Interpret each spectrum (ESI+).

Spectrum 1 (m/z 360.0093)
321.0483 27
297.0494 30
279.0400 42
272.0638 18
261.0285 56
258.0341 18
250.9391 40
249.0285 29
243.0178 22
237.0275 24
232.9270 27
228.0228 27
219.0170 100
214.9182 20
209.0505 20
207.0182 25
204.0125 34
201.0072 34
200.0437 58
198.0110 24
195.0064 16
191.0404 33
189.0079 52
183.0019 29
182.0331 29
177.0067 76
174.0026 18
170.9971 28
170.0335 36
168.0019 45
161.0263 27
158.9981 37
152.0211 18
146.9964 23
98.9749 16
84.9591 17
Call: Probably not a sample metabolite as such: calcium adduct ion, CaC14H12N2O5S+. Confidence 0.53. RT 13 s.

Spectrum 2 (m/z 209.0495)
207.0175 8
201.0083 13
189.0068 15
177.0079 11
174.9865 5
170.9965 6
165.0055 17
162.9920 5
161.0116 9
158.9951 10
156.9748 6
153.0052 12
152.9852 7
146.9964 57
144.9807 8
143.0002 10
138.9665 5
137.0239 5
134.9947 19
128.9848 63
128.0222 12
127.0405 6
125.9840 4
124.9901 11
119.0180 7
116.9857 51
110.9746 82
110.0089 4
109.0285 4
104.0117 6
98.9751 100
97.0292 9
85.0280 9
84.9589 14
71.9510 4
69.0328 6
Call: Probably not a sample metabolite as such: calcium adduct ion, CaC6H16NO2Cl+. Confidence 0.73. RT 14 s.

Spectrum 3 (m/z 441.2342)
441.2347 4 C20H33N4O7+ precursor
354.1715 4
327.1718 5
326.1723 25
245.1142 6
229.1187 6
228.1070 9
227.1025 61 C10H15N2O4+
209.0918 7 C10H13N2O3+
198.1334 6
197.1276 59 C10H17N2O2+
170.1384 14
169.1339 100
129.1015 7
116.0703 25 C5H10NO2+
84.0446 4 C4H6NO+
70.0645 13 C4H8N+
Call: C20H33N4O7+; most likely C20H32N4O7 as [M+H]+. No structure assigned. Confidence 0.98. RT 71 s.
Chance of each structure for C20H32N4O7 [M+H]+: CC(C)C(NC(=O)C1CCCN1)C(=O)NC(CCC(=O)O)C(=O)N1CCCC1C(=O)O (in silico) 22%; not listed 78%

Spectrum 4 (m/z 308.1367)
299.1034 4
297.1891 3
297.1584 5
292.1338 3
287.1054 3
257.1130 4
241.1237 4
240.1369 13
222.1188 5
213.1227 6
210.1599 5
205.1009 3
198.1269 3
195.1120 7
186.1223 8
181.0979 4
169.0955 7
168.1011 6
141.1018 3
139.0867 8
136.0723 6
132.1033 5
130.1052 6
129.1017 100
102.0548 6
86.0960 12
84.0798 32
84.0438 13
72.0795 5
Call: By mass alone: 139.0867 C7H11N2O+, 102.0548 C4H8NO2+, 86.0960 C5H12N+, 84.0798 C5H10N+, 84.0438 C4H6NO+. Commonly read as 84.0798 (lysine or pipecolate immonium), though other structures fit. No formula scored well. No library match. RT 79 s.

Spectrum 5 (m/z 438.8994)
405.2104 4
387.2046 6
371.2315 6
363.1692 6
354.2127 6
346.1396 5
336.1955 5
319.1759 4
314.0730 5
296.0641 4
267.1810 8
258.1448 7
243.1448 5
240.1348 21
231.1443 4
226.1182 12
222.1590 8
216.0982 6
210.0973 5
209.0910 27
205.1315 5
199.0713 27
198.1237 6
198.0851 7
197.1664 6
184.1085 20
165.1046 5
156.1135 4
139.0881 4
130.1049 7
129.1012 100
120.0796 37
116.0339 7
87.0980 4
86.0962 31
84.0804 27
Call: By mass alone: 116.0339 C4H6NO3+, 86.0962 C5H12N+, 84.0804 C5H10N+. Commonly read as 86.0962 (leucine or isoleucine immonium), 84.0804 (lysine or pipecolate immonium), though other structures fit. No formula scored well. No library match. RT 138 s.

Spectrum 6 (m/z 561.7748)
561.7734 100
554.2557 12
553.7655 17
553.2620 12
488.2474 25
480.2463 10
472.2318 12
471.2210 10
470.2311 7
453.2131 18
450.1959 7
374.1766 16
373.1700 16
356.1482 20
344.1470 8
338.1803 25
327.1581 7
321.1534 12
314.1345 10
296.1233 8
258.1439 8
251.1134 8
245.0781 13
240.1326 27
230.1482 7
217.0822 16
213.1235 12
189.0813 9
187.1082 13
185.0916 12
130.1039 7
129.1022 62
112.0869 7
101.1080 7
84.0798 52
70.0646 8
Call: By mass alone: 84.0798 C5H10N+, 70.0646 C4H8N+. Commonly read as 84.0798 (lysine or pipecolate immonium), though other structures fit. No formula scored well. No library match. RT 143 s.

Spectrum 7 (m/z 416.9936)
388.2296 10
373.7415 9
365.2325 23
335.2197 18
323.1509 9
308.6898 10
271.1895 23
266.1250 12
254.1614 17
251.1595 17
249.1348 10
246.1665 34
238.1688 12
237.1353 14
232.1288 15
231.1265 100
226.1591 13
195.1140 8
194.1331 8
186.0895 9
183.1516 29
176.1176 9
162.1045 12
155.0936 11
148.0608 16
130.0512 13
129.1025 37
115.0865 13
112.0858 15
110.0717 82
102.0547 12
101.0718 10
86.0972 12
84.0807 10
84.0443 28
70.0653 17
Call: By mass alone: 115.0865 C5H11N2O+, 112.0858 C5H10N3+, 102.0547 C4H8NO2+, 84.0807 C5H10N+, 84.0443 C4H6NO+, 70.0653 C4H8N+. Commonly read as 84.0443 (glutamate or glutamine fragment), 70.0653 (proline immonium), though other structures fit. No formula scored well. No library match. RT 157 s.

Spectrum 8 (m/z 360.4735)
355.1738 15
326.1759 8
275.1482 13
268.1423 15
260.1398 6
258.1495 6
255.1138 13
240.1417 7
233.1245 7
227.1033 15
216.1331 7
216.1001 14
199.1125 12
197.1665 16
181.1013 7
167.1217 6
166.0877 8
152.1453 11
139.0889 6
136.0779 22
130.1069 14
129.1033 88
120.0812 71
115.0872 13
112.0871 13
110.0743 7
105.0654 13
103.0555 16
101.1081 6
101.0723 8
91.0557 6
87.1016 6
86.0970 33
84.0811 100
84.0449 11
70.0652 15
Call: By mass alone: 105.0654 C3H9N2O2+, 84.0811 C5H10N+, 70.0652 C4H8N+. Commonly read as 84.0811 (lysine or pipecolate immonium), though other structures fit. No formula scored well. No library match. RT 159 s.

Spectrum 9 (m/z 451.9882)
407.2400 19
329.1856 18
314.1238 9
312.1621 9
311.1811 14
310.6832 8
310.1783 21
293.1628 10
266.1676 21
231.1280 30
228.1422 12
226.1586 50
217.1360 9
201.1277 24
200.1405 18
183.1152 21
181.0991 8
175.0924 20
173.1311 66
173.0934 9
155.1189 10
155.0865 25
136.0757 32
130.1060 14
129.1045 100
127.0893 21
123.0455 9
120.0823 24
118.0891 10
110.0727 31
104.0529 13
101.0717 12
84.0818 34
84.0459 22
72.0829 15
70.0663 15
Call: By mass alone: 173.1311 C13H17+, 136.0757 C8H10NO+. Commonly read as 136.0757 (tyrosine immonium), though other structures fit. No formula scored well. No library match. RT 176 s.

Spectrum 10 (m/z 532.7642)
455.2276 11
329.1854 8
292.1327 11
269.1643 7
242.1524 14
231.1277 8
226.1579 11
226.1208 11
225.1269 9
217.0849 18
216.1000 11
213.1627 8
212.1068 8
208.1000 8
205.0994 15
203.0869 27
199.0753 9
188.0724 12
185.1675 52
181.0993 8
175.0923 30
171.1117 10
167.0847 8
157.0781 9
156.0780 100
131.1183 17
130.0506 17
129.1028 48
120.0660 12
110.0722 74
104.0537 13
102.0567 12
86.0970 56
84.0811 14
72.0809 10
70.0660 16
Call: By mass alone: 84.0811 C5H10N+, 72.0809 C4H10N+. No formula scored well. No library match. RT 181 s.

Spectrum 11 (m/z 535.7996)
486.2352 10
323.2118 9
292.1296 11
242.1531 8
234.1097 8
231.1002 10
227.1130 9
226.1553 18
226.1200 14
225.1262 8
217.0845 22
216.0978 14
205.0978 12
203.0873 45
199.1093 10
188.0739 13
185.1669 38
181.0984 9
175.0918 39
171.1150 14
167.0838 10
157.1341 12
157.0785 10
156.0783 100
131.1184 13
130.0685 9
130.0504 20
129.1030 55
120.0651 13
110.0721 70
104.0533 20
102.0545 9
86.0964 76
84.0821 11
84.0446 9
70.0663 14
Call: By mass alone: 102.0545 C4H8NO2+, 86.0964 C5H12N+, 84.0446 C4H6NO+. Commonly read as 86.0964 (leucine or isoleucine immonium), though other structures fit. No formula scored well. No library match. RT 181 s.

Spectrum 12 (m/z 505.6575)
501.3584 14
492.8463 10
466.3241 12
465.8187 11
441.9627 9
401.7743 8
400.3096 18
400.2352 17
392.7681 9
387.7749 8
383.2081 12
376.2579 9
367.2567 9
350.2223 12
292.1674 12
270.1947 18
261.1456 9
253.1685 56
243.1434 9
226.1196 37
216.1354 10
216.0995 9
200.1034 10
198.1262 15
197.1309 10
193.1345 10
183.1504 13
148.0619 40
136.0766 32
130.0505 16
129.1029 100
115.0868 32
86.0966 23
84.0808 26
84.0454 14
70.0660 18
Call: By mass alone: 115.0868 C5H11N2O+, 86.0966 C5H12N+, 84.0808 C5H10N+. Commonly read as 86.0966 (leucine or isoleucine immonium), 84.0808 (lysine or pipecolate immonium), though other structures fit. No formula scored well. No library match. RT 182 s.

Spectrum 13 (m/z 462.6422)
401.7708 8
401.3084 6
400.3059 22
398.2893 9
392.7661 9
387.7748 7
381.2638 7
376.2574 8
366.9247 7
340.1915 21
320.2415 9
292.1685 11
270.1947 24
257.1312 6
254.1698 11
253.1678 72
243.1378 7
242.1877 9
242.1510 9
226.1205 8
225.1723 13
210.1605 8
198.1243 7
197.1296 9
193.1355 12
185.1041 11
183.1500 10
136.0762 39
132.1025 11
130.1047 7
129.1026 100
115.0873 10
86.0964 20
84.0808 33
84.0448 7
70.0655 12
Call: By mass alone: 86.0964 C5H12N+, 84.0808 C5H10N+, 70.0655 C4H8N+. Commonly read as 86.0964 (leucine or isoleucine immonium), 84.0808 (lysine or pipecolate immonium), though other structures fit. No formula scored well. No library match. RT 185 s.

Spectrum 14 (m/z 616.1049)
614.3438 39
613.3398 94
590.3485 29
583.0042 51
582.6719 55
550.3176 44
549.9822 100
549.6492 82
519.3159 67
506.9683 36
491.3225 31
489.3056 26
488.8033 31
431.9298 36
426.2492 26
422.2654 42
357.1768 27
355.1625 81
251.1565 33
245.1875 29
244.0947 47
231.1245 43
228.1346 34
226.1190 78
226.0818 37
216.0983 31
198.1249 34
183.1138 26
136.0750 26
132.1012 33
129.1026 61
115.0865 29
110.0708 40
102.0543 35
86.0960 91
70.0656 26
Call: By mass alone: 136.0750 C8H10NO+, 132.1012 C6H14NO2+, 115.0865 C5H11N2O+, 110.0708 C5H8N3+, 102.0543 C4H8NO2+, 86.0960 C5H12N+. Commonly read as 136.0750 (tyrosine immonium), 110.0708 (histidine immonium), 86.0960 (leucine or isoleucine immonium), though other structures fit. No formula scored well. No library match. RT 203 s.

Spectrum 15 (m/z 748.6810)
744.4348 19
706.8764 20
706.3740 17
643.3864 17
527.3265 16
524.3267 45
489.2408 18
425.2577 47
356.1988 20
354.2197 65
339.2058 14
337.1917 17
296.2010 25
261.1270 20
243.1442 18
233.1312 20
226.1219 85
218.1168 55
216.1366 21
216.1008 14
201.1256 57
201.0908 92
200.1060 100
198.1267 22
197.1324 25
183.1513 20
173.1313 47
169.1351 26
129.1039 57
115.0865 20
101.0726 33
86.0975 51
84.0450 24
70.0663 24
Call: Candidate ion formulas, none certain: C47H90NO5+, score 0.67. Under C47H90NO5+: fragments: 233.1312 C18H17+, 226.1219 C15H16NO+, 218.1168 C13H16NO2+, 216.1366 C14H18NO+, 216.1008 C13H14NO2+, 201.1256 C14H17O+, 201.0908 C13H13O2+, 200.1060 C13H14NO+, 198.1267 C14H16N+, 197.1324 C15H17+, 173.1313 C13H17+. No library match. RT 213 s.

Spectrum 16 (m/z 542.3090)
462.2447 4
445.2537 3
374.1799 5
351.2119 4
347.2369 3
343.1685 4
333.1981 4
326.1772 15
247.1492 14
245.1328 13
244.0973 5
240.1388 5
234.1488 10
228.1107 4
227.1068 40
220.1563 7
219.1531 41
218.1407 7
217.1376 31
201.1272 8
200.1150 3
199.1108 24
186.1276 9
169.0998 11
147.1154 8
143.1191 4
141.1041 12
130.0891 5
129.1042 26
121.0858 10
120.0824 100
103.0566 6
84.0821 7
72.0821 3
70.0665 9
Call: By mass alone: 169.0998 C13H13+, 147.1154 C11H15+. No formula scored well. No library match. RT 223 s.

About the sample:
Organism: Mus musculus
Mass spectrometer: impact
Study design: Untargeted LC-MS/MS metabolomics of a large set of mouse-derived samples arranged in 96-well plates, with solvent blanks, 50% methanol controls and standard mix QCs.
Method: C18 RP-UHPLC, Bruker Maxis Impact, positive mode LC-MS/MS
Keywords: GNPS, Metabolomics, mus musculus
